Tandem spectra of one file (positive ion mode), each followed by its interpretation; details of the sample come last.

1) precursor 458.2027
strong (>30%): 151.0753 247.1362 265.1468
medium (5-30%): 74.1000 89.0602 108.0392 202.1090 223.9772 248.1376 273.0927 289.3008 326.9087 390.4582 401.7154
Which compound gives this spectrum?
The ion is C21H32NO10+. Class: Organooxygen compounds. This scan alone may not settle the call. (p = 0.97). tR 2.9 min.
Annotated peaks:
265.1468: C18H19NO+•
247.1362: C18H17N+•
151.0753: C9H11O2+
89.0602: C4H9O2+

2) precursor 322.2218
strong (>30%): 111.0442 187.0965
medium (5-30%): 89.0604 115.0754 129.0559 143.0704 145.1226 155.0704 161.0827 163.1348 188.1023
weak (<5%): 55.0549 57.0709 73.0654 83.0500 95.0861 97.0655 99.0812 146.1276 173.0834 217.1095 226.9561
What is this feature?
The ion is C15H32NO6+. (p = 1.00). tR 4.5 min.
Annotated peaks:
163.1348: C11H17N+•
161.0827: C10H11NO+•
155.0704: C8H11O3+ (C7H21NO3 lost)
145.1226: C8H17O2+ (C7H15NO4 lost)
143.0704: C7H11O3+ (C8H21NO3 lost)
115.0754: C6H11O2+
111.0442: C6H7O2+
89.0604: C4H9O2+

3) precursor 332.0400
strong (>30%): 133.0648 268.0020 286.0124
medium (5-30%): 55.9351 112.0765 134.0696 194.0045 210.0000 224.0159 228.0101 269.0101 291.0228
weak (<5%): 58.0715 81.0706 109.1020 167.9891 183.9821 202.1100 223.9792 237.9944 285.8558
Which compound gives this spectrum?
Fragments with one fitting formula: 112.0765 C6H10NO+. Candidate ion formulas, none certain: C16H14NO3S2+ 0.18. tR 3.5 min.

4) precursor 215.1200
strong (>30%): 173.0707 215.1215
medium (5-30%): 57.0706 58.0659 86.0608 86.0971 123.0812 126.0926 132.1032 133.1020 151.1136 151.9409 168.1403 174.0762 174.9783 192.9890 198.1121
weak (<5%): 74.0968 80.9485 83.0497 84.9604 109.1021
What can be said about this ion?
Fragments with one fitting formula: 133.1020 C10H13+, 123.0812 C8H11O+, 86.0971 C5H12N+, 57.0706 C4H9+. Possible markers: 86.0971 (leucine or isoleucine immonium). tR 3.2 min.

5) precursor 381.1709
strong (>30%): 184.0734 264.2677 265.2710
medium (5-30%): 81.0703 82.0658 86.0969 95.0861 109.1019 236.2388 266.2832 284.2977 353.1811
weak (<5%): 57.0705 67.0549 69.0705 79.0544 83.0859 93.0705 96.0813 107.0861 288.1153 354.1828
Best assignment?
Fragments with one fitting formula: 109.1019 C8H13+, 95.0861 C7H11+, 86.0969 C5H12N+, 82.0658 C5H8N+, 81.0703 C6H9+. tR 5.0 min.

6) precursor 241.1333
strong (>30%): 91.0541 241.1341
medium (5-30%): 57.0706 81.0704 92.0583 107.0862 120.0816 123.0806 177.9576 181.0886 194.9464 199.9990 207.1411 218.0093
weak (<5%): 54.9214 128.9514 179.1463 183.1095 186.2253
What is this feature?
Candidate ion formulas, none certain: C15H17N2O+ 0.92. Top candidate: [M+H]+ of C15H16N2O. If C15H17N2O+: assigned ions: 123.0806 C8H11O+, 120.0816 C8H10N+, 107.0862 C8H11+, 91.0541 C7H7+, 81.0704 C6H9+, 57.0706 C4H9+. tR 3.8 min.

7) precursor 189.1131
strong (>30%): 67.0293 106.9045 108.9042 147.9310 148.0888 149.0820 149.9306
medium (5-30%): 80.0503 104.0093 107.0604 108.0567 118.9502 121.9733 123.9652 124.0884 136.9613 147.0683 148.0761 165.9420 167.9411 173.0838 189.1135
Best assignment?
Tentative composition C10H13N4+. Possibly formed in the source. Some main peaks are unassigned, so the spectrum may be mixed. tR 7.6 min.

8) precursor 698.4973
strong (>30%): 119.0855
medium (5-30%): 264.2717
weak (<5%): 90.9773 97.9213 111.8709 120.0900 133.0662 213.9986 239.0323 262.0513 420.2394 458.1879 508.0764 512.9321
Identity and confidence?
Fragments with one fitting formula: 119.0855 C9H11+. Candidate ion formulas, none certain: C42H68NO7+ 0.29. tR 6.4 min.

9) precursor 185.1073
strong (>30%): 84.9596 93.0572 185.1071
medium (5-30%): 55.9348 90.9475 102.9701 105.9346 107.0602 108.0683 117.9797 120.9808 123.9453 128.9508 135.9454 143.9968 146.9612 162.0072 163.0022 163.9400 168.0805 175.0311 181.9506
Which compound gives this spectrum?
The ion is C12H13N2+. tR 2.0 min.

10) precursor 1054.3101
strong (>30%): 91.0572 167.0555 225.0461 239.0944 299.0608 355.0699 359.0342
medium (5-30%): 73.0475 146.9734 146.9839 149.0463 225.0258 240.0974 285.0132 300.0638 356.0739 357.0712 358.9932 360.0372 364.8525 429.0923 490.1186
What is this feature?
Reads as siloxane background ion. (p = 0.95). tR 6.5 min.

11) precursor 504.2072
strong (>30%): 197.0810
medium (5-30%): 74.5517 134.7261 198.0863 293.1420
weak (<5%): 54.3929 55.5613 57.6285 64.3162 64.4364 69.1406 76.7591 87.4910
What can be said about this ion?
The ion is C22H34NO12+. (p = 0.99). tR 2.7 min.
Annotated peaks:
293.1420: C19H19NO2+•
197.0810: C10H13O4+

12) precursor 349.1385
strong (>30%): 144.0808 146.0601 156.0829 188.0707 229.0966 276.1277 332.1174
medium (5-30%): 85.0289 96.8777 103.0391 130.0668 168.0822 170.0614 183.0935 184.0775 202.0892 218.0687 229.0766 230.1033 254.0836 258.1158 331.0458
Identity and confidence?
Likely formula C17H20N2O6 ([M+H]+, ion C17H21N2O6+). (p = 0.82). tR 0.6 min.
Annotated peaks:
230.1033: C10H16NO5+ (C7H5NO lost)
229.0966: C13H13N2O2+ (C4H8O4 lost)
229.0766: C16H9N2+ (CH12O6 lost)
218.0687: C11H10N2O3+•
188.0707: C11H10NO2+ (C6H11NO4 lost)
146.0601: C9H8NO+
144.0808: C10H10N+
103.0391: C4H7O3+
85.0289: C4H5O2+

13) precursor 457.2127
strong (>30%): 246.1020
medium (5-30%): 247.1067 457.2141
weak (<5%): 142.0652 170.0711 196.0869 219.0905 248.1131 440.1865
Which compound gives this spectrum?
[M+H]+ of C29H24N6; best candidate, uncertain: Sudan Black B, CC1(C)Nc2cccc3c(N=Nc4ccc(N=Nc5ccccc5)c5ccccc45)ccc(c23)N1. (p = 0.68). tR 5.9 min.
Possible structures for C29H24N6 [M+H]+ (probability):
Sudan Black B, CC1(C)Nc2cccc3c(N=Nc4ccc(N=Nc5ccccc5)c5ccccc45)ccc(c23)N1 (68%)
CC1(C)Nc2cccc3ccc(N=Nc4ccc(N=Nc5ccccc5)c5ccccc45)c(c23)N1 (8%)
other (24%)
Annotated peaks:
457.2141: C29H25N6+ precursor
246.1020: C16H12N3+

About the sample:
Species: Homo sapiens
Mass spectrometer: Q Exactive
Study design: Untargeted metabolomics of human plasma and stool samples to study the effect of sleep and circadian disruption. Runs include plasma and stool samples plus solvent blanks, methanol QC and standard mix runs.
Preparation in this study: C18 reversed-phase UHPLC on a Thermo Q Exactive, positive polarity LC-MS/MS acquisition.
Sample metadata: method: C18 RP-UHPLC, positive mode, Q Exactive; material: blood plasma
Study: ONR HumanStudy
Repository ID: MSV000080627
